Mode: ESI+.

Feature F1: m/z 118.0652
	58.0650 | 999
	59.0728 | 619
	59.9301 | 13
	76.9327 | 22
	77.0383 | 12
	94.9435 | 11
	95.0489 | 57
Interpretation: Composition C8H8N+; not identified further. RT = 468 s

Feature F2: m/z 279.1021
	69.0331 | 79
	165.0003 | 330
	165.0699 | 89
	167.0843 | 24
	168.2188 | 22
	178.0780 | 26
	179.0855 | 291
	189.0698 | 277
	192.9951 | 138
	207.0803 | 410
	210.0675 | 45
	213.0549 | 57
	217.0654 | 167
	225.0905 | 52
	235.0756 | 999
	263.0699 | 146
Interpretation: Best ion formula, uncertain: C18H15O3+. Confidence 0.81. RT = 460 s.
Assigned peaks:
  69.0331: C4H5O+
  165.0699: C13H9+
  179.0855: C14H11+
  189.0698: C15H9+ loss of C3H6O3
  207.0803: C15H11O+ loss of C3H4O2
  213.0549: C13H9O3+ loss of C5H6
  217.0654: C16H9O+ loss of C2H6O2
  225.0905: C15H13O2+ loss of C3H2O
  235.0756: C16H11O2+ loss of C2H4O
  263.0699: C17H11O3+ loss of CH4

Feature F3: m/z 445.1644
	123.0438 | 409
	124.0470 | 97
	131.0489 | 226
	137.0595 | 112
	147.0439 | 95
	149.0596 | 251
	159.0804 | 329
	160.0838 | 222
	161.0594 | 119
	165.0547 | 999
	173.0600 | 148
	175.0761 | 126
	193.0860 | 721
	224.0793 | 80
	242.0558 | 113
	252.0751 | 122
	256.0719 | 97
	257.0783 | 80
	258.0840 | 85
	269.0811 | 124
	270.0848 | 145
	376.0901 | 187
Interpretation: By mass alone: 123.0438 C7H7O2+. RT = 465 s

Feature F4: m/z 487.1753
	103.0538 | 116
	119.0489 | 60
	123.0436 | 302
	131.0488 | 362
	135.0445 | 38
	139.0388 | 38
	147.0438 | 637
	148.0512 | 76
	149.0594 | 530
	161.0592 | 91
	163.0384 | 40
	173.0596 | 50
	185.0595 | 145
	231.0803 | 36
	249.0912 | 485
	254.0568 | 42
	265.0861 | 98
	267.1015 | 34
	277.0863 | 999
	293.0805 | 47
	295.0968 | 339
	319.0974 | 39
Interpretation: Formula candidates: C29H27O7+ (95% of fragment height). Assuming C29H27O7+: fragments: 295.0968 C18H15O4+, 293.0805 C18H13O4+, 277.0863 C18H13O3+, 265.0861 C17H13O3+, 249.0912 C17H13O2+, 185.0595 C12H9O2+, 173.0596 C11H9O2+, 163.0384 C9H7O3+, 161.0592 C10H9O2+, 149.0594 C9H9O2+, 147.0438 C9H7O2+, 131.0488 C9H7O+, 123.0436 C7H7O2+, 119.0489 C8H7O+, 103.0538 C8H7+. RT = 471 s

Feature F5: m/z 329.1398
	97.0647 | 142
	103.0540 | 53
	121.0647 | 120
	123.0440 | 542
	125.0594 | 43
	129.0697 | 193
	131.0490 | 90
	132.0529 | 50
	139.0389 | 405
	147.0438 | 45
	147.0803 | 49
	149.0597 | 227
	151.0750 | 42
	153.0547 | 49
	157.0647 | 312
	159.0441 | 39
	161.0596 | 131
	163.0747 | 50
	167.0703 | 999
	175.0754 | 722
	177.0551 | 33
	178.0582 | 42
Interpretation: Likely formula C19H20O5 ([M+H]+, ion C19H21O5+). Confidence 0.82. RT = 472 s.
Assigned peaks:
  97.0647: C6H9O+
  103.0540: C8H7+
  121.0647: C8H9O+
  123.0440: C7H7O2+
  125.0594: C7H9O2+
  129.0697: C10H9+
  131.0490: C9H7O+
  139.0389: C7H7O3+
  147.0438: C9H7O2+
  147.0803: C10H11O+
  149.0597: C9H9O2+
  151.0750: C9H11O2+
  153.0547: C8H9O3+
  157.0647: C11H9O+
  161.0596: C10H9O2+
  163.0747: C10H11O2+
  167.0703: C9H11O3+
  175.0754: C11H11O2+

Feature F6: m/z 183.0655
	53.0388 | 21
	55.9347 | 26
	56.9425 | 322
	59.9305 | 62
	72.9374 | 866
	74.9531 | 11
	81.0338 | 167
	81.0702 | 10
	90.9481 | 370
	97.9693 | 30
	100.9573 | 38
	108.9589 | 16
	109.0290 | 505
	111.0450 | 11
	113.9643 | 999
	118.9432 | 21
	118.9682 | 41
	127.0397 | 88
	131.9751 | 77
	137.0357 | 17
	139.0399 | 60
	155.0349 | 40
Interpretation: Likely formula C9H10O4 ([M+H]+, ion C9H11O4+). Much of the strong signal is not assigned to this ion. RT = 459 s

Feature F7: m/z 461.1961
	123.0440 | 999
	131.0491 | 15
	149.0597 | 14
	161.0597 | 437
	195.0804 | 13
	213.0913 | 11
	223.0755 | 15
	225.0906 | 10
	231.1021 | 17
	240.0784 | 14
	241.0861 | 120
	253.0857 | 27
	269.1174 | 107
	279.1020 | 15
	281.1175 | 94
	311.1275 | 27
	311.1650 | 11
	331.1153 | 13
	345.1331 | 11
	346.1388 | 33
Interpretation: Formula candidates: C28H29O6+ (91% of fragment height). Assuming C28H29O6+: main product ions: 281.1175 C18H17O3+, 269.1174 C17H17O3+, 241.0861 C15H13O3+, 161.0597 C10H9O2+, 123.0440 C7H7O2+. RT = 462 s

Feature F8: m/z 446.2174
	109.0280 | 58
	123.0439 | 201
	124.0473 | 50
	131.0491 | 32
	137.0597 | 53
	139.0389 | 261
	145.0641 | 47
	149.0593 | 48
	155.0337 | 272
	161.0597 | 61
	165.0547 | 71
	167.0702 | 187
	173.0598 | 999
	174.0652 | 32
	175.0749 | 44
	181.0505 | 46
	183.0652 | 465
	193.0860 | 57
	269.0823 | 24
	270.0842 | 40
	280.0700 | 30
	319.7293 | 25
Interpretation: Likely formula C24H28O7 ([M+NH4]+, ion C24H32NO7+). Confidence 0.74. RT = 460 s.
Assigned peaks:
  109.0280: C6H5O2+
  123.0439: C7H7O2+
  137.0597: C8H9O2+
  139.0389: C7H7O3+
  145.0641: C10H9O+
  149.0593: C9H9O2+
  155.0337: C7H7O4+
  161.0597: C10H9O2+
  165.0547: C9H9O3+
  167.0702: C9H11O3+
  173.0598: C11H9O2+
  175.0749: C11H11O2+
  183.0652: C9H11O4+
  193.0860: C11H13O3+

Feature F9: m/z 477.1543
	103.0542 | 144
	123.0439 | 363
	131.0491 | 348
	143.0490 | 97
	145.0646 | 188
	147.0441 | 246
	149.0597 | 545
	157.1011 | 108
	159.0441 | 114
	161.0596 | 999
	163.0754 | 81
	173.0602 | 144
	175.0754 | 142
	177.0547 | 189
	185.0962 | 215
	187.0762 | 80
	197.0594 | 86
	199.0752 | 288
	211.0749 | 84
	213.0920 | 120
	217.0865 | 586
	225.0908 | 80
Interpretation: Likely formula C27H24O8 ([M+H]+, ion C27H25O8+). Confidence 0.77. RT = 477 s.
Assigned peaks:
  103.0542: C8H7+
  123.0439: C7H7O2+
  131.0491: C9H7O+
  143.0490: C10H7O+
  145.0646: C10H9O+
  147.0441: C9H7O2+
  149.0597: C9H9O2+
  157.1011: C12H13+
  159.0441: C10H7O2+
  161.0596: C10H9O2+
  163.0754: C10H11O2+
  173.0602: C11H9O2+
  175.0754: C11H11O2+
  177.0547: C10H9O3+
  185.0962: C13H13O+
  197.0594: C13H9O2+
  199.0752: C13H11O2+
  211.0749: C14H11O2+
  217.0865: C13H13O3+
  225.0908: C15H13O2+

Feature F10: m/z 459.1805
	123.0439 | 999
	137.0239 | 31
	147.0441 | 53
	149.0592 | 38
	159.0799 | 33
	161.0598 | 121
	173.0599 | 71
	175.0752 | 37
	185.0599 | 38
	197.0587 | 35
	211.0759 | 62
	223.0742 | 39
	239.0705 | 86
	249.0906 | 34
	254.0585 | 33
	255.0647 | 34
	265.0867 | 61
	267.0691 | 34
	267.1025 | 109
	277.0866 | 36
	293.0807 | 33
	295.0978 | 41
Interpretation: Best ion formula, uncertain: C28H27O6+. Confidence 0.81. RT = 463 s.
Assigned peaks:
  123.0439: C7H7O2+
  147.0441: C9H7O2+
  161.0598: C10H9O2+
  173.0599: C11H9O2+
  211.0759: C14H11O2+
  239.0705: C15H11O3+

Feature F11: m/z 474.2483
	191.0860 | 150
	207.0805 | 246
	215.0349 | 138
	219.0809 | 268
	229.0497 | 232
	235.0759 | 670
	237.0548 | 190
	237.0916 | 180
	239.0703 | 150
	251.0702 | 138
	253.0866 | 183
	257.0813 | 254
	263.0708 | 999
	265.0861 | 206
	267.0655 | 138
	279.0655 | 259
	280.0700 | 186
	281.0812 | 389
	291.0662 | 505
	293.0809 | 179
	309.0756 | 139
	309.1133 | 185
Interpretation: Unknown. RT = 476 s

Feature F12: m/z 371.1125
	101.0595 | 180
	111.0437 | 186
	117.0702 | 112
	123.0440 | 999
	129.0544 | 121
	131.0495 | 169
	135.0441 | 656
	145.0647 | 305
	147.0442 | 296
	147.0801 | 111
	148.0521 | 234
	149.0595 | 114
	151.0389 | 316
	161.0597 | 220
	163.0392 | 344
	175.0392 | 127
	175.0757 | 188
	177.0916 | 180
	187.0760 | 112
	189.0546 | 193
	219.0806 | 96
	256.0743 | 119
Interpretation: Best ion formula, uncertain: C20H19O7+. Confidence 0.87. RT = 475 s.
Assigned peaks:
  101.0595: C5H9O2+
  111.0437: C6H7O2+
  117.0702: C9H9+
  123.0440: C7H7O2+
  129.0544: C6H9O3+
  131.0495: C9H7O+
  135.0441: C8H7O2+
  145.0647: C10H9O+
  147.0442: C9H7O2+
  147.0801: C10H11O+
  148.0521: C9H8O2+•
  149.0595: C9H9O2+
  151.0389: C8H7O3+
  161.0597: C10H9O2+
  163.0392: C9H7O3+
  175.0392: C10H7O3+
  175.0757: C11H11O2+
  177.0916: C11H13O2+
  187.0760: C12H11O2+
  189.0546: C11H9O3+
  219.0806: C16H11O+

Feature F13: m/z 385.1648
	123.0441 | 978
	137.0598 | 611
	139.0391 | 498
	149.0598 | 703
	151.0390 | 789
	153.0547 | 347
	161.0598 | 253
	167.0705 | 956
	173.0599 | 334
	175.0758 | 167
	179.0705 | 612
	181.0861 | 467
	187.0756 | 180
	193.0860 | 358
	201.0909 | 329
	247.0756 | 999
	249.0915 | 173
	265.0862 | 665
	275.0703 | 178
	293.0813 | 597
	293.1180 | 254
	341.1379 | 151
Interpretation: By mass alone: 167.0705 C9H11O3+, 153.0547 C8H9O3+, 139.0391 C7H7O3+, 137.0598 C8H9O2+, 123.0441 C7H7O2+. RT = 472 s

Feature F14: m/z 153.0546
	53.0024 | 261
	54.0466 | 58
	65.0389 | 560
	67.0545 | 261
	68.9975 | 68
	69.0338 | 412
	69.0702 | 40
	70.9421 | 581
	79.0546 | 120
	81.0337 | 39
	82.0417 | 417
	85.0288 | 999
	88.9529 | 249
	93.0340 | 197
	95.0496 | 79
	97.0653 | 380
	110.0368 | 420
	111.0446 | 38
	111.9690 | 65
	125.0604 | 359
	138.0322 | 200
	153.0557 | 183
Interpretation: Likely formula C8H8O3 ([M+H]+, ion C8H9O3+). Confidence 0.75. RT = 461 s.
Assigned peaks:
  53.0024: C3HO+
  65.0389: C5H5+ loss of C3H4O3
  67.0545: C5H7+ loss of C3H2O3
  68.9975: C3HO2+ loss of C5H8O
  69.0338: C4H5O+ loss of C4H4O2
  69.0702: C5H9+ loss of C3O3
  79.0546: C6H7+ loss of C2H2O3
  85.0288: C4H5O2+ loss of C4H4O
  93.0340: C6H5O+ loss of C2H4O2
  95.0496: C6H7O+ loss of C2H2O2
  97.0653: C6H9O+ loss of C2O2
  110.0368: C6H6O2+•
  125.0604: C7H9O2+ loss of CO
  153.0557: precursor
Ranked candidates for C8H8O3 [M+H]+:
  2-Methoxy-5-methyl-1,4-benzoquinone, COC1=CC(=O)C(C)=CC1=O (12%)
  5-methoxy-3-methylcyclohexa-3,5-diene-1,2-dione, COC1=CC(=O)C(=O)C(C)=C1 (11%)
  3-Methoxy-2,5-toluquinone, COC1=CC(=O)C=C(C)C1=O (5%)
  3-ethenyl-4-methoxypyran-2-one, C=Cc1c(OC)ccoc1=O (4%)
  other (68%)

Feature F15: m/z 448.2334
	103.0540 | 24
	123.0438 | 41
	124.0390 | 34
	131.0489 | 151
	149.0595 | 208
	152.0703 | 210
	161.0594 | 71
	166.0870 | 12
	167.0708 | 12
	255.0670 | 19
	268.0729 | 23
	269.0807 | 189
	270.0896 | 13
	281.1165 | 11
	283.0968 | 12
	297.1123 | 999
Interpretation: Composition C24H34NO7+; not identified further. A better scan would help confirm this. Much of the strong signal is not assigned to this ion. RT = 464 s

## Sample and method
Sample origin: Piper
Mass spectrometer: Orbitrap ID-X
Preparation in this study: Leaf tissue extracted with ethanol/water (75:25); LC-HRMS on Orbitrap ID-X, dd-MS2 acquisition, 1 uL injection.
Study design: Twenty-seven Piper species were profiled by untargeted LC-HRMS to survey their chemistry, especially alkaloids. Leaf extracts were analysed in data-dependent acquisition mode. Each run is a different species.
Extract: ethanol/water 75:25
Method: LC-HRMS Orbitrap ID-X, dd-MS2, 1 uL injection
Material: leaf
Dataset: Piper Plants LC-HRMS Screening
MassIVE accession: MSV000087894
